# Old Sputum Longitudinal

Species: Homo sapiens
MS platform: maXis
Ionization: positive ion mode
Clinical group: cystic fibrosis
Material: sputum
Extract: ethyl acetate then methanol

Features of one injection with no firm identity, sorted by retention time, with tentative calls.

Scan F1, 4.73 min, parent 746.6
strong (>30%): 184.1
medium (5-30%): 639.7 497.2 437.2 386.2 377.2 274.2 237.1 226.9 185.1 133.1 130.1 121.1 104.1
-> Ion formula probably C41H85N3O6P+.

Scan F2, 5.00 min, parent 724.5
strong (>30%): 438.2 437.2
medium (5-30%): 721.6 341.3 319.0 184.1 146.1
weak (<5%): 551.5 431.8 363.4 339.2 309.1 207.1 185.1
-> Ion formula probably C40H71NO8P+.

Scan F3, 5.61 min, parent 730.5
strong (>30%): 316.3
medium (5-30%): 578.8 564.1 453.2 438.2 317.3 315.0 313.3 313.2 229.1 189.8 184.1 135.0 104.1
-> Tentatively the lipid PC 32:2 (C40H77NO8P, [M]+).

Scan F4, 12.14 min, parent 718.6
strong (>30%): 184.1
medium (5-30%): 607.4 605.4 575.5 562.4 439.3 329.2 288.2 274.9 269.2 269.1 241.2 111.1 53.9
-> Ion formula probably C40H81NO7P+.

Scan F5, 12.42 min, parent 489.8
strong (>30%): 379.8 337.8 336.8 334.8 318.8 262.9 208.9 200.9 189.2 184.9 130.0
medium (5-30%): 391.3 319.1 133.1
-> Likely inorganic or metal-containing ion.

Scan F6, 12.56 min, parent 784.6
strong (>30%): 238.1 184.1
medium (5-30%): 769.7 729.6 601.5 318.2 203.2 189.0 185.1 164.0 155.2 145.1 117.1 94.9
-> Ion formula probably C44H83NO8P+.
